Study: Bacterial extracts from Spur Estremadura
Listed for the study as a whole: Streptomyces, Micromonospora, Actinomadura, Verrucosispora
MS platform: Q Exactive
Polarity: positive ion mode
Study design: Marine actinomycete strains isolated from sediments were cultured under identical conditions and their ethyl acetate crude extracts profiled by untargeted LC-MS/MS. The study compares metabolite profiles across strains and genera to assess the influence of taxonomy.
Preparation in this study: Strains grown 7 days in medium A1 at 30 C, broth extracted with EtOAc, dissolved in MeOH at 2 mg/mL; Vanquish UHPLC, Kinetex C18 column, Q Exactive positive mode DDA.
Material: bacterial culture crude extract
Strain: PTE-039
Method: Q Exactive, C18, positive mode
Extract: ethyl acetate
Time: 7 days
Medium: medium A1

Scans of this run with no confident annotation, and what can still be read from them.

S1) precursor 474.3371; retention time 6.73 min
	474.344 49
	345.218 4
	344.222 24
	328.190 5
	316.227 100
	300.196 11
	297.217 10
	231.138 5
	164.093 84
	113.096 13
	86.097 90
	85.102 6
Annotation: Small ions: 164.093 C7H10N5+, 113.096 C7H13O+, 86.097 C5H12N+, 85.102 C6H13+.

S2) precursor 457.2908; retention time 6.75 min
	457.290 19 [C23H41N2O7+ precursor]
	425.264 40 [C22H37N2O6+]
	355.223 7 [C18H31N2O5+]
	325.212 100 [C17H29N2O4+]
	295.201 8 [C16H27N2O3+]
	293.186 16 [C16H25N2O3+]
	242.138 14 [C12H20NO4+]
	239.139 8 [C12H19N2O3+]
	223.144 11 [C12H19N2O2+]
	138.128 4 [C9H16N+]
	115.076 16 [C6H11O2+]
Annotation: Tentative composition C23H41N2O7+.

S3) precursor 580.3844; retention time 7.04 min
	339.290 9 [C21H39O3+]
	321.278 38 [C21H37O2+]
	263.236 21 [C18H31O+]
	245.227 23 [C18H29+]
	223.060 91 [C11H11O5+]
	207.065 38 [C11H11O4+]
	175.148 8 [C13H19+]
	149.023 100 [C8H5O3+]
	133.101 11 [C10H13+]
	123.117 8 [C9H15+]
	121.102 12 [C9H13+]
	119.086 10 [C9H11+]
	109.101 10 [C8H13+]
	95.086 19 [C7H11+]
	93.055 33 [C3H9O3+]
	83.086 15 [C6H11+]
	81.071 11 [C6H9+]
	75.045 15 [C3H7O2+]
Annotation: Likely formula C32H50O8 ([M+NH4]+, ion C32H54NO8+).

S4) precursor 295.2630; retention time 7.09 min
	263.237 71 [C18H31O+]
	245.226 100 [C18H29+]
	163.148 22 [C12H19+]
	161.132 30 [C12H17+]
	149.132 27 [C11H17+]
	147.117 34 [C11H15+]
	135.117 27 [C10H15+]
	133.101 33 [C10H13+]
	123.117 24 [C9H15+]
	121.101 32 [C9H13+]
	119.086 29 [C9H11+]
	109.101 48 [C8H13+]
	107.086 27 [C8H11+]
	97.102 59 [C7H13+]
	95.086 75 [C7H11+]
	93.070 28 [C7H9+]
	83.086 57 [C6H11+]
	81.070 63 [C6H9+]
Annotation: Tentatively the lipid FA 18:1;O methyl ester (C19H36O3, [M+H-H2O]+).

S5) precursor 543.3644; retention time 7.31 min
	543.369 5 [C28H51N2O8+ precursor]
	511.337 38 [C27H47N2O7+]
	411.287 6 [C22H39N2O5+]
	327.227 8 [C17H31N2O4+]
	325.212 100 [C17H29N2O4+]
	295.202 54 [C16H27N2O3+]
	293.185 18 [C16H25N2O3+]
	255.170 22 [C13H23N2O3+]
	242.140 5
	239.139 8 [C12H19N2O3+]
	223.144 14 [C12H19N2O2+]
	190.087 9 [C11H12NO2+]
	187.134 6 [C10H19O3+]
	115.076 22 [C6H11O2+]
	89.061 5
Annotation: Tentative composition C28H51N2O8+.

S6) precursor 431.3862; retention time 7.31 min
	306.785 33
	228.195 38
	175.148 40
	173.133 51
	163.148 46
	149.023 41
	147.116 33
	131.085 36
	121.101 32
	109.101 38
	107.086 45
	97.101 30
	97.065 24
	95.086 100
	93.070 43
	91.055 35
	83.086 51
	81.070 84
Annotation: Small ions: 173.133 C13H17+, 163.148 C12H19+, 147.116 C11H15+, 131.085 C10H11+, 121.101 C9H13+, 109.101 C8H13+, 107.086 C8H11+, 97.101 C7H13+, 97.065 C6H9O+, 95.086 C7H11+, 93.070 C7H9+, 91.055 C7H7+, 83.086 C6H11+, 81.070 C6H9+. Candidate ion formulas, none certain: C24H51N2O4+ 0.10.

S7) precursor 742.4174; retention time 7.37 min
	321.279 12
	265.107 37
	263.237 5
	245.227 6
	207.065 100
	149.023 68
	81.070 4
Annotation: Candidate ion formulas, none certain: C41H60NO11+ 0.22.

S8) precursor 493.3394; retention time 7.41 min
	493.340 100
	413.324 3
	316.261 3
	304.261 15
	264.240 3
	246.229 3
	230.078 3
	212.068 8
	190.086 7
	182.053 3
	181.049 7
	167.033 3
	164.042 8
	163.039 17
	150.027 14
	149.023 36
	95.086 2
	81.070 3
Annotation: Small ions: 95.086 C7H11+, 81.070 C6H9+.

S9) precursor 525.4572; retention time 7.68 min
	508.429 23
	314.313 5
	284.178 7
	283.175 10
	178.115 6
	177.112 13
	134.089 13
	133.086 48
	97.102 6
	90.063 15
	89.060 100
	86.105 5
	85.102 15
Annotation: Likely formula C28H58O7 ([M+NH4]+, ion C28H62NO7+). What was isolated is the M+1 isotope of that ion.

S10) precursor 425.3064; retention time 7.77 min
	207.101 9 [C12H15O3+]
	181.086 8 [C10H13O3+]
	167.070 83 [C9H11O3+]
	163.148 8 [C12H19+]
	155.070 27 [C8H11O3+]
	151.075 7 [C9H11O2+]
	149.132 20 [C11H17+]
	141.054 12 [C7H9O3+]
	137.133 11 [C10H17+]
	135.117 15 [C10H15+]
	123.117 20 [C9H15+]
	121.101 19 [C9H13+]
	109.101 31 [C8H13+]
	107.086 15 [C8H11+]
	95.086 52 [C7H11+]
	93.070 14 [C7H9+]
	81.070 100 [C6H9+]
	79.055 9 [C6H7+]
Annotation: Likely formula C28H40O3 ([M+H]+, ion C28H41O3+). Class: Prenol lipids.
Possible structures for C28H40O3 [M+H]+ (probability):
- 45% COC1=CC(=O)C(C)=C(CC=C(C)CCC=C(C)CCC=C(C)CCC=C(C)C)C1=O
- 3% COC1=CC(=O)C(CC=C(C)CCC=C(C)CCC=C(C)CCC=C(C)C)=C(C)C1=O (in silico)
- 52% something else

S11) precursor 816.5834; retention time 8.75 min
	527.357 27 [C29H51O8+]
	401.216 26 [C20H33O8+]
	327.253 100 [C19H35O4+]
	306.771 5
	201.112 23 [C10H17O4+]
	183.101 6 [C10H15O3+]
	147.065 7 [C6H11O4+]
	129.055 18 [C6H9O3+]
	111.044 25 [C6H7O2+]
	101.060 10 [C5H9O2+]
	89.060 5
	85.102 8 [C6H13+]
Annotation: Likely formula C44H78O12 ([M+NH4]+, ion C44H82NO12+).

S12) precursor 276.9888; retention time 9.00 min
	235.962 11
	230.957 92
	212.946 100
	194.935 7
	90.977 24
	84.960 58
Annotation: Likely inorganic or metal-containing ion.
